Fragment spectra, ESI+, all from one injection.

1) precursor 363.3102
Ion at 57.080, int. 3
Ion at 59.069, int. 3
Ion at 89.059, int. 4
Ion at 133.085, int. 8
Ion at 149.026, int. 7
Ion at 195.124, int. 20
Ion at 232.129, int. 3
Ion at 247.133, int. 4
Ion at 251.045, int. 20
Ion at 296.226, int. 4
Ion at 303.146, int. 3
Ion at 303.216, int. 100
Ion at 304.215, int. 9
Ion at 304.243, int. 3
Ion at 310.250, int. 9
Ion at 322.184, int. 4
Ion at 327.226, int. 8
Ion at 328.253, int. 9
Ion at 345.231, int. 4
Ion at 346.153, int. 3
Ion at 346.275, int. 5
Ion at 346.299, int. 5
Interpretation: Best ion formula, uncertain: C20H43O5+. tR 1.9 min.

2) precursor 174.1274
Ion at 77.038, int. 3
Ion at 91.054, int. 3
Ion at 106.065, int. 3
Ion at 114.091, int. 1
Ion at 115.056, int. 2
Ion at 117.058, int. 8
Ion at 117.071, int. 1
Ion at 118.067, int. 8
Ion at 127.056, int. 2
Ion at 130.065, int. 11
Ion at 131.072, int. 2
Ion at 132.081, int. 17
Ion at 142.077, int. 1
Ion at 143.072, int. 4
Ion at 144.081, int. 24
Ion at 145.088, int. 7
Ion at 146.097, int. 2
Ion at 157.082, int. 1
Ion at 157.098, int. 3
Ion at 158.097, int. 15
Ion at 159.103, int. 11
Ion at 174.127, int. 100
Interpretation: Likely formula C12H15N ([M+H]+, ion C12H16N+). Confidence 0.84. tR 1.8 min.
Peak formulas, by exact mass: 174.127: C12H16N+ precursor; 158.097: C11H12N+ (loss of CH4); 146.097: C10H12N+ (loss of C2H4); 145.088: C10H11N+•; 144.081: C10H10N+ (loss of C2H6); 132.081: C9H10N+ (loss of C3H6); 131.072: C9H9N+•; 130.065: C9H8N+ (loss of C3H8); 117.058: C8H7N+•; 106.065: C7H8N+ (loss of C5H8); 91.054: C7H7+ (loss of C5H9N); 77.038: C6H5+ (loss of C6H11N)

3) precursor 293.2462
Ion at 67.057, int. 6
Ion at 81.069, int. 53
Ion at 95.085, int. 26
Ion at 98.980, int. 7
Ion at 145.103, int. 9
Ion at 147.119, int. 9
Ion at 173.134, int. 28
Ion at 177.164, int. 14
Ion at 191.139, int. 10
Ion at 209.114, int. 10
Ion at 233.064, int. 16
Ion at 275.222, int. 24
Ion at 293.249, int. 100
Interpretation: Best ion formula, uncertain: C19H33O2+. tR 1.8 min.

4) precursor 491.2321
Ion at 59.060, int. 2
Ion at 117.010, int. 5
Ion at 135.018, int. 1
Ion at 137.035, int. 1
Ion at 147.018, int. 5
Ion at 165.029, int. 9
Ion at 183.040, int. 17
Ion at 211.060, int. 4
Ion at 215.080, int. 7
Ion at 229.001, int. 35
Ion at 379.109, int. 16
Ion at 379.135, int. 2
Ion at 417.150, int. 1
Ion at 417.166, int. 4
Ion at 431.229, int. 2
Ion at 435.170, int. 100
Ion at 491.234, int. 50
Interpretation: Best ion formula, uncertain: C23H41O7P2+. Likely class: Benzene and substituted derivatives. Confidence 0.59. tR 1.9 min.
Peak formulas, by exact mass: 491.234: C23H41O7P2+ precursor; 435.170: C19H33O7P2+ (loss of C4H8); 379.109: C15H25O7P2+ (loss of C8H16); 229.001: C5H11O6P2+

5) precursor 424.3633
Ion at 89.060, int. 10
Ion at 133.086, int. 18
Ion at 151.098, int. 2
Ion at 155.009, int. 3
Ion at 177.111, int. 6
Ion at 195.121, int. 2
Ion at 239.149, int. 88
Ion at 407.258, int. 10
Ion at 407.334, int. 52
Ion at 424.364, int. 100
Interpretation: [M+NH4]+ of C22H46O6; probably Laureth-5, CCCCCCCCCCCCOCCOCCOCCOCCOCCO or a near isomer. Confidence 0.78. tR 1.8 min.
Peak formulas, by exact mass: 424.364: C22H50NO6+ precursor; 407.334: C22H47O6+ (loss of NH3); 239.149: C10H23O6+ (loss of C12H27N)
Candidates for C22H46O6 [M+NH4]+, with the chance of each: Laureth-5, CCCCCCCCCCCCOCCOCCOCCOCCOCCO 78%; CCCCCCCCCCC(C)OCCOCCOCCOCCOCCO 4%; other 18%

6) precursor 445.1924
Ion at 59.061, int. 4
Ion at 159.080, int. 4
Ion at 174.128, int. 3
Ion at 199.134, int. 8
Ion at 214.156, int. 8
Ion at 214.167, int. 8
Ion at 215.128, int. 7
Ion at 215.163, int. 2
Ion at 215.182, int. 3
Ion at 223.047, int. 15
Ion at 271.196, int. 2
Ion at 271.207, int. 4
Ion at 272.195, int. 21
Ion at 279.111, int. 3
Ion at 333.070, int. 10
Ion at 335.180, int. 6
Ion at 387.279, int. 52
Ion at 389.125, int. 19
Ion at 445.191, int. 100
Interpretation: Small ions: 174.128 C12H16N+, 59.061 C2H7N2+. tR 1.8 min.

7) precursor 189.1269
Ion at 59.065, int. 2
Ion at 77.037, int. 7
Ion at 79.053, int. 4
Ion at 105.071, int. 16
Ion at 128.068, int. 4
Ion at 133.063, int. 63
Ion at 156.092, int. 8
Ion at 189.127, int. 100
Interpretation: Best ion formula, uncertain: C13H17O+. The call may need more than this one scan. tR 1.6 min.

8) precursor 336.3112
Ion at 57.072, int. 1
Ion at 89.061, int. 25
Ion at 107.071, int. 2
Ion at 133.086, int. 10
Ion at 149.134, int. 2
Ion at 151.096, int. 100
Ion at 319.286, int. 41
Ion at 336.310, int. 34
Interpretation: [M+NH4]+ of C18H38O4; probably Triethylene Glycol Monododecyl Ether, CCCCCCCCCCCCOCCOCCOCCO or a near isomer. Confidence 0.70. tR 1.9 min.
Peak formulas, by exact mass: 336.310: C18H42NO4+ precursor; 319.286: C18H39O4+ (loss of NH3); 151.096: C6H15O4+ (loss of C12H27N)
Candidates for C18H38O4 [M+NH4]+, with the chance of each: Triethylene Glycol Monododecyl Ether, CCCCCCCCCCCCOCCOCCOCCO 70%; 2-[2-[2-(10-methylundecoxy)ethoxy]ethoxy]ethanol, CC(C)CCCCCCCCCOCCOCCOCCO 6%; 2-[2-[2-(3-methylundecoxy)ethoxy]ethoxy]ethanol, CCCCCCCCC(C)CCOCCOCCOCCO 5%; 2-[2-[2-(9-methylundecoxy)ethoxy]ethoxy]ethanol, CCC(C)CCCCCCCCOCCOCCOCCO 4%; 2-[2-[2-(5-methylundecoxy)ethoxy]ethoxy]ethanol, CCCCCCC(C)CCCCOCCOCCOCCO 3%; other 12%

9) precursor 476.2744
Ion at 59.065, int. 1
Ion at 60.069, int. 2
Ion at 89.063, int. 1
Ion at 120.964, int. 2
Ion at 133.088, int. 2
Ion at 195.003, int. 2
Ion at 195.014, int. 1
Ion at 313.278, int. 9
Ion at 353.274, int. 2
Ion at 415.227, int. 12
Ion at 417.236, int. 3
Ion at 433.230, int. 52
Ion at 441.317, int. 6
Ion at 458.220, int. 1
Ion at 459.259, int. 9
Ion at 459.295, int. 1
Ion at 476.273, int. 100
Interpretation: Tentatively the lipid LPE 16:0 (C21H44NO7P, [M+Na]+). This ion alone may not settle the call. Confidence 0.58. tR 1.8 min.
Peak formulas, by exact mass: 476.273: C21H44NNaO7P+ precursor; 433.230: C19H39NaO7P+ (loss of C2H5N); 417.236: C19H39NaO6P+ (loss of C2H5NO)

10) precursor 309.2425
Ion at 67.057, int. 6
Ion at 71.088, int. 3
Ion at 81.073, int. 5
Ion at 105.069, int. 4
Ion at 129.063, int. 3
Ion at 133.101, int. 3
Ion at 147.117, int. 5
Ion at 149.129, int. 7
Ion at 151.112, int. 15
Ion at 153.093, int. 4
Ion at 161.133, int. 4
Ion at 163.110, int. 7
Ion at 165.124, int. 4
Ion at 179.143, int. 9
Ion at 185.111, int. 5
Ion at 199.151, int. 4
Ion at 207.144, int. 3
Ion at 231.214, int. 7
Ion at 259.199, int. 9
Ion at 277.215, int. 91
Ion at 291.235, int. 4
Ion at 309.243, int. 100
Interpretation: Mass differences fit CH4O to 277.215. Ranked ion formulas (unconfirmed): C19H33O3+ (score 0.91, explains 46%). Under C19H33O3+: peaks explained: 277.215 C18H29O2+, 179.143 C12H19O+, 161.133 C12H17+, 151.112 C10H15O+, 147.117 C11H15+, 105.069 C8H9+. tR 1.9 min.

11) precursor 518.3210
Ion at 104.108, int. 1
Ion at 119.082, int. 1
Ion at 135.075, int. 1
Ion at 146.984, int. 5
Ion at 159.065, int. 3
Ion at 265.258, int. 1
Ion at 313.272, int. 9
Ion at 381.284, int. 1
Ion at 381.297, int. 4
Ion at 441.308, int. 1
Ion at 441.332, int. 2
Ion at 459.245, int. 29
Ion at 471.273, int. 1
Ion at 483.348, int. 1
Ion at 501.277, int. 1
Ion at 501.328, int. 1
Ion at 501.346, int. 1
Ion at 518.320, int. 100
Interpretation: Probably LPC 16:0, C24H50NO7P, as [M+Na]+. Confidence 0.77. tR 1.7 min.
Peak formulas, by exact mass: 518.320: C24H50NNaO7P+ precursor; 459.245: C21H41NaO7P+ (loss of C3H9N); 441.332: C22H50O6P+ (loss of C2NNaO); 313.272: C19H37O3+; 159.065: C7H11O4+; 146.984: C4H4O4P+

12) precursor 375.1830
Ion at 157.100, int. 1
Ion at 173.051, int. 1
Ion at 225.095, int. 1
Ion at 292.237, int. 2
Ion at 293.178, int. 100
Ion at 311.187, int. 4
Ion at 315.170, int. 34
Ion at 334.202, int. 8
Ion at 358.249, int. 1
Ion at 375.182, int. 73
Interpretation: Ranked ion formulas (unconfirmed): C20H28N2O3P+ (score 0.44, explains 76%). tR 1.7 min.

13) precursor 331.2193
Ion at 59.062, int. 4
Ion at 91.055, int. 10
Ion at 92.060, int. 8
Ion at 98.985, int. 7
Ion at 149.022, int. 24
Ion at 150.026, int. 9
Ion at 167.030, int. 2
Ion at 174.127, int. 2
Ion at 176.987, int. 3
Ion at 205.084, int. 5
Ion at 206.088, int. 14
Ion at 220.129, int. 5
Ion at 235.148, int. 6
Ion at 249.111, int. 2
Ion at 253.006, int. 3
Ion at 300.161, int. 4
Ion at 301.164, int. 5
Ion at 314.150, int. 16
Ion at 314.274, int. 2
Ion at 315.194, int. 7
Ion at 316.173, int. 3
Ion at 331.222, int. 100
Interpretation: Small ions: 174.127 C12H16N+, 91.055 C7H7+. tR 1.9 min.

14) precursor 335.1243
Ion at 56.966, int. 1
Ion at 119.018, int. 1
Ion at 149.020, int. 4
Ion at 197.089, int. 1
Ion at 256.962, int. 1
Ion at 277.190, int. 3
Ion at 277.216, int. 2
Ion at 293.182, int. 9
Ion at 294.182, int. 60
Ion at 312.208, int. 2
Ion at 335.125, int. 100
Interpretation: Best ion formula, uncertain: C19H20NaO4+. This ion alone may not settle the call. tR 1.7 min.

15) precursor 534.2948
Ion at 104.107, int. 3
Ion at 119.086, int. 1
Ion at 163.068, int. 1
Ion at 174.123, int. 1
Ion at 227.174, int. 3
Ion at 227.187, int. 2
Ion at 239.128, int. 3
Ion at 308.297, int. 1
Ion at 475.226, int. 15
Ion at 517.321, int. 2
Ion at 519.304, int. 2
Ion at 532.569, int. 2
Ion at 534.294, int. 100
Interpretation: Small ions: 174.123 C7H16N3O2+, 119.086 C9H11+, 104.107 C5H14NO+. tR 1.8 min.

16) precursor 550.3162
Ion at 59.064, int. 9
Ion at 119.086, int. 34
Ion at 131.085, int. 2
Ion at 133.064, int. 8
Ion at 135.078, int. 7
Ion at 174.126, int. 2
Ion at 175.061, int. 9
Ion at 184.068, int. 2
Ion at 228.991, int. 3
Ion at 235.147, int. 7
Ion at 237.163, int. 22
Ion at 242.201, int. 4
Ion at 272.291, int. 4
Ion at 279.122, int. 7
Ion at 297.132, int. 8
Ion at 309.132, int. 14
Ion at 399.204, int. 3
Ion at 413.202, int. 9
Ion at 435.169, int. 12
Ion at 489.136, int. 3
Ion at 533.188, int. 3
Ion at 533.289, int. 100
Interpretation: Mass differences fit NH3 to 533.289. Small ions: 119.086 C9H11+. tR 1.8 min.

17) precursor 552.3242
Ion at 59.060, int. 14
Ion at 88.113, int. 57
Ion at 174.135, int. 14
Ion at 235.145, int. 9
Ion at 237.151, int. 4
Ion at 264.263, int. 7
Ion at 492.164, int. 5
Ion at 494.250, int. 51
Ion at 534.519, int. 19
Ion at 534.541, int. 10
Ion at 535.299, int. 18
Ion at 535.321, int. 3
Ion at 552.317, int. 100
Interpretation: Mass differences fit NH3 to 535.299. Small ions: 59.060 C2H7N2+. tR 2.0 min.

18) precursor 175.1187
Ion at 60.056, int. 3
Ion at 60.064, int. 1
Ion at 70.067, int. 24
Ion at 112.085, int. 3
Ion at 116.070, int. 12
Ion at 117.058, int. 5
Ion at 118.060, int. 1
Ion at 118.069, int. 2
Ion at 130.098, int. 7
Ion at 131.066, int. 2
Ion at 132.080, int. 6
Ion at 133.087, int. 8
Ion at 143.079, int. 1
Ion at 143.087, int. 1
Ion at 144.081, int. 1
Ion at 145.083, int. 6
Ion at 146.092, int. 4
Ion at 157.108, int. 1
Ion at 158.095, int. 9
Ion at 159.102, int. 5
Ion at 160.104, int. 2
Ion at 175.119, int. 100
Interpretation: The ion is C6H15N4O2+. tR 1.8 min.

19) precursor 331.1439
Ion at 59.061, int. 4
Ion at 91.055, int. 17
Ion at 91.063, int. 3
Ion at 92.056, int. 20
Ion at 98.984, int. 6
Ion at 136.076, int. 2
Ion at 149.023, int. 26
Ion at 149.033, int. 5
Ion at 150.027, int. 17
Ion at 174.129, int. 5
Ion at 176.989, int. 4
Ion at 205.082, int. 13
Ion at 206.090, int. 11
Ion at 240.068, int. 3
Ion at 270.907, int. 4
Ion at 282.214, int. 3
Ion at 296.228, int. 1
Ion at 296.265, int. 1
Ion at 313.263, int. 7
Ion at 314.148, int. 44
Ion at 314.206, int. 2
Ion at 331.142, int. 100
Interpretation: Small ions: 174.129 C12H16N+, 59.061 C2H7N2+. tR 1.7 min.

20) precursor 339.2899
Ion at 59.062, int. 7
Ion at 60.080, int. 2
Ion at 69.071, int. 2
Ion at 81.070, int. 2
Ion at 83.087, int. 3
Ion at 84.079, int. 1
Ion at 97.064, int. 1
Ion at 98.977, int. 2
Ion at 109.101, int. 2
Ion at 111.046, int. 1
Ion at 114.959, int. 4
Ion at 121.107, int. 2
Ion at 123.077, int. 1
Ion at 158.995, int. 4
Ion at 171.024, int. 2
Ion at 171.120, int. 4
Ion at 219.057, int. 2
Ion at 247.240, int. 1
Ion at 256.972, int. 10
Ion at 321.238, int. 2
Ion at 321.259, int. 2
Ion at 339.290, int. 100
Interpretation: Small ions: 109.101 C8H13+, 81.070 C6H9+, 60.080 C3H10N+. tR 1.9 min.

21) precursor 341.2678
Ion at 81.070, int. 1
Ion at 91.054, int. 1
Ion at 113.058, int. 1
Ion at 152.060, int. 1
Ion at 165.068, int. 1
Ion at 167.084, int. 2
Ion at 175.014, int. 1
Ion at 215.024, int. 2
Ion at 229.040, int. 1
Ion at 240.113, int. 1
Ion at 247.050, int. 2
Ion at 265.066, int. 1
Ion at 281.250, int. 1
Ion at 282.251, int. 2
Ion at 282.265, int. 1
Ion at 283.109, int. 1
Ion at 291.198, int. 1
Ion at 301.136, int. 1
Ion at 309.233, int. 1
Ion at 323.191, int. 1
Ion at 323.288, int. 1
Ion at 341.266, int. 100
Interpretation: Best ion formula, uncertain: C18H38NaO4+. This ion alone may not settle the call. tR 1.9 min.

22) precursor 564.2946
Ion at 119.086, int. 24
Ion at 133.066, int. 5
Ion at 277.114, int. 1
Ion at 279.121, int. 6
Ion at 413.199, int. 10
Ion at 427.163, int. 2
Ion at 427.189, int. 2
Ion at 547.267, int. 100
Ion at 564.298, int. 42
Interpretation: Best ion formula, uncertain: C33H42NO7+. Confidence 0.57. tR 1.6 min.
Peak formulas, by exact mass: 564.298: C33H42NO7+ precursor; 547.267: C33H39O7+ (loss of NH3); 279.121: C15H19O5+; 119.086: C9H11+

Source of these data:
Study design: Aedes albopictus were reared under short-day (diapause-inducing) or long-day (diapause-averting) photoperiod. Eggs were snap-frozen 11 days after oviposition. The study compares metabolomic and lipidomic profiles of diapausing and non-diapausing eggs.
Sample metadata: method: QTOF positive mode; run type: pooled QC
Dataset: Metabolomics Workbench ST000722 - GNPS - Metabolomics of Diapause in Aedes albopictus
Keywords: Metabolomics Workbench, ST000722, MS analysis
